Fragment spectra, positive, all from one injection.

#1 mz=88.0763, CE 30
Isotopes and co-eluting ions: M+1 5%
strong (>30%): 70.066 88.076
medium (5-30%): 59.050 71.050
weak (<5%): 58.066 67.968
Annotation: C4H10NO+; most likely C4H9NO as [M+H]+. No structure assigned. Elutes at 910 s.
Candidates for C4H9NO [M+H]+, with the chance of each: 0.12 3-aminobut-3-en-2-ol, C=C(N)C(C)O; 0.04 1-aminobut-3-en-1-ol, C=CCC(N)O; 0.04 2-methylazetidin-2-ol, CC1(O)CCN1; 0.80 none of these
Peak formulas, by exact mass: 58.066 C3H8N+ loss of CH2O; 59.050 C3H7O+ loss of CH3N; 70.066 C4H8N+ loss of H2O; 71.050 C4H7O+ loss of NH3; 88.076 precursor

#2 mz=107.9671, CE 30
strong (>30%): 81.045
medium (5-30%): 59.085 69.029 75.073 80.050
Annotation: No confident formula. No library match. Elutes at 934 s.

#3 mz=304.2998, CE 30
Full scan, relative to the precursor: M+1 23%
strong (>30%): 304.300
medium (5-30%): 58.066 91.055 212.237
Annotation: Tentatively Benzododecinium, CCCCCCCCCCCC[N+](C)(C)Cc1ccccc1 or a related isomer (C21H38N, [M]+). Likely class: Benzene and substituted derivatives. Elutes at 981 s.
Candidates for C21H38N [M]+, with the chance of each: 0.53 Benzododecinium, CCCCCCCCCCCC[N+](C)(C)Cc1ccccc1; 0.47 none of these
Peak formulas, by exact mass: 58.066 C3H8N+; 91.055 C7H7+; 212.237 C14H30N+ loss of C7H8; 304.300 precursor

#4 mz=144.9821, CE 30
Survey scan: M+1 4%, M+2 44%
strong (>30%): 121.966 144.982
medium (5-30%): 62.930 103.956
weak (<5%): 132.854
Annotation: Reads as inorganic or metal-containing ion. Elutes at 947 s.

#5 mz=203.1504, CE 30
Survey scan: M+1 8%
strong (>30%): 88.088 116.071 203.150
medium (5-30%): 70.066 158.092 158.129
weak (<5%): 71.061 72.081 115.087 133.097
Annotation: Tentatively Symmetric dimethylarginine, CN=C(NC)NCCCC(N)C(=O)O (C8H18N4O2, [M+H]+). Likely class: Carboxylic acids and derivatives. Elutes at 971 s.
Candidates for C8H18N4O2 [M+H]+, with the chance of each: 0.53 Symmetric dimethylarginine, CN=C(NC)NCCCC(N)C(=O)O; 0.12 N,N-dimethylarginine, [H]N=C(NCCCC(N)C(=O)O)N(C)C; 0.35 none of these
Peak formulas, by exact mass: 70.066 C4H8N+ loss of C4H11N3O2; 71.061 C3H7N2+ loss of C5H12N2O2; 72.081 C4H10N+ loss of C4H9N3O2; 88.088 C3H10N3+ loss of C5H9NO2; 115.087 C5H11N2O+ loss of C3H8N2O; 116.071 C5H10NO2+ loss of C3H9N3; 133.097 C5H13N2O2+ loss of C3H6N2; 158.092 C6H12N3O2+ loss of C2H7N; 158.129 C7H16N3O+ loss of CH3NO; 203.150 precursor

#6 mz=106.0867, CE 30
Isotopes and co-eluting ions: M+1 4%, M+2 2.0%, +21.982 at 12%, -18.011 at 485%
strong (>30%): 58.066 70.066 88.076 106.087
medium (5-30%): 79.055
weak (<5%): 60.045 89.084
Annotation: Tentatively Diethanolamine, OCCNCCO (C4H11NO2, [M+H]+). Elutes at 932 s.
Candidates for C4H11NO2 [M+H]+, with the chance of each: 0.62 Diethanolamine, OCCNCCO; 0.38 none of these
Peak formulas, by exact mass: 58.066 C3H8N+ loss of CH4O2; 60.045 C2H6NO+ loss of C2H6O; 70.066 C4H8N+ loss of 2 H2O; 88.076 C4H10NO+ loss of H2O; 106.087 precursor

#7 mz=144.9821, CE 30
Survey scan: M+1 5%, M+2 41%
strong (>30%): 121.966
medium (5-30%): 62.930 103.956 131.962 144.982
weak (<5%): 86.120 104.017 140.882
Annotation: Reads as inorganic or metal-containing ion. Elutes at 972 s.

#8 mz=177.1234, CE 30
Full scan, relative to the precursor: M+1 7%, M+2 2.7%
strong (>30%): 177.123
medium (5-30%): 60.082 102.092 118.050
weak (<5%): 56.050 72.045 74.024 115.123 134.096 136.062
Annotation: Likely C[N+](C)(C)CC(O)C(N)C(=O)O (C7H17N2O3, [M]+). Elutes at 925 s.
Candidates for C7H17N2O3 [M]+, with the chance of each: 0.71 C[N+](C)(C)CC(O)C(N)C(=O)O; 0.29 none of these
Peak formulas, by exact mass: 56.050 C3H6N+ loss of C4H11NO3; 60.082 C3H10N+ protonated trimethylamine; 72.045 C3H6NO+ loss of C4H11NO2; 74.024 C2H4NO2+ loss of C5H13NO; 102.092 C5H12NO+ loss of C2H5NO2; 115.123 C6H15N2+ loss of CH2O3; 118.050 C4H8NO3+ (piece *CC(O)C(N)C(=O)O); 177.123 precursor

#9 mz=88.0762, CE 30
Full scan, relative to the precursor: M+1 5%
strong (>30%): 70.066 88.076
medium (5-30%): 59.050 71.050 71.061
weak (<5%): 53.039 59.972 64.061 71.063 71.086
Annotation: C4H10NO+; most likely C4H9NO as [M+H]+. No structure assigned. Elutes at 976 s.
Candidates for C4H9NO [M+H]+, with the chance of each: 0.12 3-aminobut-3-en-2-ol, C=C(N)C(C)O; 0.04 1-aminobut-3-en-1-ol, C=CCC(N)O; 0.04 2-methylazetidin-2-ol, CC1(O)CCN1; 0.80 none of these
Peak formulas, by exact mass: 53.039 C4H5+ loss of H2O + NH3; 59.050 C3H7O+ loss of CH3N; 70.066 C4H8N+ loss of H2O; 71.050 C4H7O+ loss of NH3; 88.076 precursor

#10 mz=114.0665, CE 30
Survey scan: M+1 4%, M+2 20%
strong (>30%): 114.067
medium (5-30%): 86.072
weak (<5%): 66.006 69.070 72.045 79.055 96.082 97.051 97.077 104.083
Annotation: Tentatively Creatinine, CN1CC(=O)NC1=N or a related isomer (C4H7N3O, [M+H]+). Likely class: Carboxylic acids and derivatives. Elutes at 966 s.
Candidates, with the chance of each: 0.38 Creatinine, CN1CC(=O)NC1=N as [M+H]+; 0.07 Creatine, CN(CC(=O)O)C(=N)N as [M+H-H2O]+; 0.55 none of these
Peak formulas, by exact mass: 72.045 C3H6NO+ loss of CH2N2; 86.072 C3H8N3+ loss of CO; 114.067 precursor

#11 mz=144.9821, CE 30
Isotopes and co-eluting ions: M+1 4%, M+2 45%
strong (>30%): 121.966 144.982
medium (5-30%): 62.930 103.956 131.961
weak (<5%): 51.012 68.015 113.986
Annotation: Reads as inorganic or metal-containing ion. Elutes at 918 s.

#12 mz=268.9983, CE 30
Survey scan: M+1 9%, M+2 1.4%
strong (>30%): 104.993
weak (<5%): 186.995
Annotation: Probably not a sample metabolite as such: salt cluster ion, C6H9O6Na4+. Elutes at 996 s.

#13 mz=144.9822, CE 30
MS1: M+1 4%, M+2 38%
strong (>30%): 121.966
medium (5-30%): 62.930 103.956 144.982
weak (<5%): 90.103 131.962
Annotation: Reads as inorganic or metal-containing ion. Elutes at 1001 s.

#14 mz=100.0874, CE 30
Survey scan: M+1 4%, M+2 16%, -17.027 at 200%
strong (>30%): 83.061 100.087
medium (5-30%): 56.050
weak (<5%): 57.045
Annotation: C4H10N3+; most likely C4H9N3 as [M+H]+. No structure assigned. Elutes at 955 s.
Peak formulas, by exact mass: 56.050 C3H6N+ loss of CH4N2; 57.045 C2H5N2+ loss of C2H5N; 83.061 C4H7N2+ loss of NH3; 100.087 precursor

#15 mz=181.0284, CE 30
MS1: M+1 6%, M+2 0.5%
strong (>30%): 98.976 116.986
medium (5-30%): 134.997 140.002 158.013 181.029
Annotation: Probably not a sample metabolite as such: calcium adduct ion, CaC6H9N2O2+. Elutes at 959 s.

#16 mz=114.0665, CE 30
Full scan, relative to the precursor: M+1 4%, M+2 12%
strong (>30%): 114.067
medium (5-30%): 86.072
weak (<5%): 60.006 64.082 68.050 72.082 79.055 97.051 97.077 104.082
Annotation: Tentatively Creatinine, CN1CC(=O)NC1=N or a related isomer (C4H7N3O, [M+H]+). Elutes at 906 s.
Candidates, with the chance of each: 0.36 Creatinine, CN1CC(=O)NC1=N as [M+H]+; 0.07 Creatine, CN(CC(=O)O)C(=N)N as [M+H-H2O]+; 0.57 none of these
Peak formulas, by exact mass: 86.072 C3H8N3+ loss of CO; 114.067 precursor

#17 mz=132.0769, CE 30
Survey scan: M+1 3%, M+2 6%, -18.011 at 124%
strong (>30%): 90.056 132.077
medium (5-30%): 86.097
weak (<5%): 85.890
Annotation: C4H10N3O2+; most likely C4H9N3O2 as [M+H]+. No structure assigned. Likely class: Carboxylic acids and derivatives. Elutes at 999 s.
Candidates for C4H9N3O2 [M+H]+, with the chance of each: 0.38 Creatine, CN(CC(=O)O)C(=N)N; 0.06 2-carbamimidamidopropanoic acid, CC(NC(=N)N)C(=O)O; 0.56 none of these
Peak formulas, by exact mass: 90.056 C3H8NO2+ loss of CH2N2; 132.077 precursor

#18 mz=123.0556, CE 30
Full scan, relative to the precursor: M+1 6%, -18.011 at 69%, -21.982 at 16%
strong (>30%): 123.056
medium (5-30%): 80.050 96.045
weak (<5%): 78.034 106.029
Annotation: Tentatively Nicotinamide, NC(=O)c1cccnc1 (C6H6N2O, [M+H]+). Likely class: Pyridines and derivatives. Elutes at 1000 s.
Candidates for C6H6N2O [M+H]+, with the chance of each: 0.65 Nicotinamide, NC(=O)c1cccnc1; 0.35 none of these
Peak formulas, by exact mass: 78.034 C5H4N+ loss of CH3NO; 80.050 C5H6N+ loss of HNCO; 96.045 C5H6NO+ loss of HCN; 106.029 C6H4NO+ loss of NH3; 123.056 precursor

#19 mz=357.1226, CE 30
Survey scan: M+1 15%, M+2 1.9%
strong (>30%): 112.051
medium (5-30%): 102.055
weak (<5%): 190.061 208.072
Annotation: Tentatively C[S+](CCC(N)C(=O)O)CC1=CC(O)C(n2ccc(N)nc2=O)O1 (C14H21N4O5S, [M]+). Likely class: Carboxylic acids and derivatives. Elutes at 926 s.
Candidates for C14H21N4O5S [M]+, with the chance of each: 0.70 C[S+](CCC(N)C(=O)O)CC1=CC(O)C(n2ccc(N)nc2=O)O1; 0.30 none of these
Peak formulas, by exact mass: 102.055 C4H8NO2+; 112.051 C4H6N3O+; 190.061 C9H8N3O2+ loss of C5H13NO3S; 208.072 C9H10N3O3+ loss of C5H11NO2S

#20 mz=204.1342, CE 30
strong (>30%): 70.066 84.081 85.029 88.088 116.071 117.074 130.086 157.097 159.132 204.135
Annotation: Ion formula probably C8H18N3O3+. Likely class: Carboxylic acids and derivatives. The spectrum may be mixed. Elutes at 970 s.
Peak formulas, by exact mass: 70.066 C4H8N+ loss of C4H10N2O3; 84.081 C5H10N+ loss of C3H8N2O3; 85.029 C4H5O2+ loss of C4H13N3O; 88.088 C3H10N3+ loss of C5H8O3; 116.071 C5H10NO2+ loss of C3H8N2O; 130.086 C6H12NO2+ loss of C2H6N2O; 157.097 C7H13N2O2+ loss of CH5NO; 204.135 precursor

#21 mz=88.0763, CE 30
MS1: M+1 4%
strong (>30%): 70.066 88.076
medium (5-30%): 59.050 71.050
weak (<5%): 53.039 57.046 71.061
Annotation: C4H10NO+; most likely C4H9NO as [M+H]+. No structure assigned. Elutes at 947 s.
Candidates for C4H9NO [M+H]+, with the chance of each: 0.12 3-aminobut-3-en-2-ol, C=C(N)C(C)O; 0.04 1-aminobut-3-en-1-ol, C=CCC(N)O; 0.04 2-methylazetidin-2-ol, CC1(O)CCN1; 0.80 none of these
Peak formulas, by exact mass: 53.039 C4H5+ loss of H2O + NH3; 59.050 C3H7O+ loss of CH3N; 70.066 C4H8N+ loss of H2O; 71.050 C4H7O+ loss of NH3; 88.076 precursor

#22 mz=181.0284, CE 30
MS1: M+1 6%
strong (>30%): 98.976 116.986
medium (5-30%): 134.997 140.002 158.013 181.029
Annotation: Probably not a sample metabolite as such: calcium adduct ion, CaC6H9N2O2+. Elutes at 926 s.

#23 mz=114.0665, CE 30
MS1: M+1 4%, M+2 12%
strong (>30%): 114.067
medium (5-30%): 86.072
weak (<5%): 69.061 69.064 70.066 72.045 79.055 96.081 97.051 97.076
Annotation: Tentatively Creatinine, CN1CC(=O)NC1=N or a related isomer (C4H7N3O, [M+H]+). Likely class: Carboxylic acids and derivatives. Elutes at 936 s.
Candidates, with the chance of each: 0.37 Creatinine, CN1CC(=O)NC1=N as [M+H]+; 0.07 Creatine, CN(CC(=O)O)C(=N)N as [M+H-H2O]+; 0.56 none of these
Peak formulas, by exact mass: 72.045 C3H6NO+ loss of CH2N2; 86.072 C3H8N3+ loss of CO; 114.067 precursor

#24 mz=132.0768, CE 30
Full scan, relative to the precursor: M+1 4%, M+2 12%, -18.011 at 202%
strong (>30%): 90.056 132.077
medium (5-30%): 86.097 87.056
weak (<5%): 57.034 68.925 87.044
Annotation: Likely Creatine, CN(CC(=O)O)C(=N)N (C4H9N3O2, [M+H]+). Likely class: Carboxylic acids and derivatives. Elutes at 979 s.
Candidates for C4H9N3O2 [M+H]+, with the chance of each: 0.87 Creatine, CN(CC(=O)O)C(=N)N; 0.13 none of these
Peak formulas, by exact mass: 57.034 C3H5O+ loss of CH5N3O; 87.056 C3H7N2O+ loss of CH3NO; 90.056 C3H8NO2+ loss of CH2N2; 132.077 precursor

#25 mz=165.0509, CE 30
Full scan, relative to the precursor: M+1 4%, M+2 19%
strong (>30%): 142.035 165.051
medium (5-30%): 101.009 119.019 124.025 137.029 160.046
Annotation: Probably not a sample metabolite as such: magnesium adduct ion, MgC6H9N2O2+. Elutes at 928 s.

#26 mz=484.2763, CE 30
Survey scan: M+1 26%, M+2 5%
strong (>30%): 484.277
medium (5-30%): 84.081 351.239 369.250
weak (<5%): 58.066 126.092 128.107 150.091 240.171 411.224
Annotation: Small ions: 128.107 C7H14NO+, 126.092 C7H12NO+, 84.081 C5H10N+. Commonly read as 84.081 (lysine or pipecolate immonium), though other structures fit. Tentative formulas, best first: C21H42NO11+ (81% of fragment height). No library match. Elutes at 920 s.

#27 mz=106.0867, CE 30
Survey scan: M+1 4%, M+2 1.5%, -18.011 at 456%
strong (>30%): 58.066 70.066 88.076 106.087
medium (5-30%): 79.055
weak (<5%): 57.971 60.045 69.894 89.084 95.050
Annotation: Tentatively Diethanolamine, OCCNCCO (C4H11NO2, [M+H]+). Elutes at 1000 s.
Candidates for C4H11NO2 [M+H]+, with the chance of each: 0.61 Diethanolamine, OCCNCCO; 0.39 none of these
Peak formulas, by exact mass: 58.066 C3H8N+ loss of CH4O2; 70.066 C4H8N+ loss of 2 H2O; 88.076 C4H10NO+ loss of H2O; 106.087 precursor

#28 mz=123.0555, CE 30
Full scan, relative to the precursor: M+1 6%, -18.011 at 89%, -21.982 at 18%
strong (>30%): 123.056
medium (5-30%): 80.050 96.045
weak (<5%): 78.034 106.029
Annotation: Tentatively Nicotinamide, NC(=O)c1cccnc1 (C6H6N2O, [M+H]+). Likely class: Pyridines and derivatives. Elutes at 928 s.
Candidates for C6H6N2O [M+H]+, with the chance of each: 0.64 Nicotinamide, NC(=O)c1cccnc1; 0.36 none of these
Peak formulas, by exact mass: 80.050 C5H6N+ loss of HNCO; 96.045 C5H6NO+ loss of HCN; 106.029 C6H4NO+ loss of NH3; 123.056 precursor

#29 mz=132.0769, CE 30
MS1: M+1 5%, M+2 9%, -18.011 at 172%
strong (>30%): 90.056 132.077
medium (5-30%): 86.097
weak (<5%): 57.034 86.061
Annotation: Likely Creatine, CN(CC(=O)O)C(=N)N (C4H9N3O2, [M+H]+). Likely class: Carboxylic acids and derivatives. Elutes at 912 s.
Candidates for C4H9N3O2 [M+H]+, with the chance of each: 0.88 Creatine, CN(CC(=O)O)C(=N)N; 0.12 none of these
Peak formulas, by exact mass: 90.056 C3H8NO2+ loss of CH2N2; 132.077 precursor

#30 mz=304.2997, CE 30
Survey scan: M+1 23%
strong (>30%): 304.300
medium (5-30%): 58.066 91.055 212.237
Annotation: Tentatively Benzododecinium, CCCCCCCCCCCC[N+](C)(C)Cc1ccccc1 or a related isomer (C21H38N, [M]+). Likely class: Benzene and substituted derivatives. Elutes at 936 s.
Candidates for C21H38N [M]+, with the chance of each: 0.53 Benzododecinium, CCCCCCCCCCCC[N+](C)(C)Cc1ccccc1; 0.47 none of these
Peak formulas, by exact mass: 58.066 C3H8N+; 91.055 C7H7+; 212.237 C14H30N+ loss of C7H8; 304.300 precursor

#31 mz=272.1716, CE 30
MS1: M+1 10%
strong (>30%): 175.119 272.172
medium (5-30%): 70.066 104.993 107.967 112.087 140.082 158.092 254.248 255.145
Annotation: Tentatively Prolylarginine, N=C(N)NCCCC(NC(=O)C1CCCN1)C(=O)O or a related isomer (C11H21N5O3, [M+H]+). Likely class: Carboxylic acids and derivatives. Elutes at 1002 s.
Candidates for C11H21N5O3 [M+H]+, with the chance of each: 0.61 Prolylarginine, N=C(N)NCCCC(NC(=O)C1CCCN1)C(=O)O; 0.39 none of these
Peak formulas, by exact mass: 70.066 C4H8N+; 112.087 C5H10N3+ loss of C6H12N2O3; 140.082 C6H10N3O+ loss of C5H12N2O2; 158.092 C6H12N3O2+ loss of C5H10N2O; 175.119 C6H15N4O2+ loss of C5H7NO; 255.145 C11H19N4O3+ loss of NH3; 272.172 precursor

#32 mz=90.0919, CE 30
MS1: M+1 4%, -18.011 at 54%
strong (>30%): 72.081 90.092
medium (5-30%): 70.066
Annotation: Losses from the precursor: H2O to 72.081. Small ions: 72.081 C4H10N+. No confident formula. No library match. Elutes at 991 s.

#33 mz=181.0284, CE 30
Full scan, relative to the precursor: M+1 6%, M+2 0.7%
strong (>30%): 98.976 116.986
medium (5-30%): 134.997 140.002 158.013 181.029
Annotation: Probably not a sample metabolite as such: calcium adduct ion, CaC6H9N2O2+. Elutes at 1003 s.

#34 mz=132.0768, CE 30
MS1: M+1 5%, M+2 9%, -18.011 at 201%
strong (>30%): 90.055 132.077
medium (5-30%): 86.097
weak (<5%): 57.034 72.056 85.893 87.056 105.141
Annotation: Likely Creatine, CN(CC(=O)O)C(=N)N (C4H9N3O2, [M+H]+). Likely class: Carboxylic acids and derivatives. Elutes at 933 s.
Candidates for C4H9N3O2 [M+H]+, with the chance of each: 0.87 Creatine, CN(CC(=O)O)C(=N)N; 0.13 none of these
Peak formulas, by exact mass: 57.034 C3H5O+ loss of CH5N3O; 87.056 C3H7N2O+ loss of CH3NO; 90.055 C3H8NO2+ loss of CH2N2; 132.077 precursor

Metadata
Sample origin: Mus musculus
Mass spectrometer: Thermo Q Exactive HF-X Orbitrap
Method: HILIC positive mode
Treatment: fasting 18 h
Genotype: hepatic Pptc7 knockout
Material: Liver
Extract: acetonitrile/methanol/water 4/4/2
Data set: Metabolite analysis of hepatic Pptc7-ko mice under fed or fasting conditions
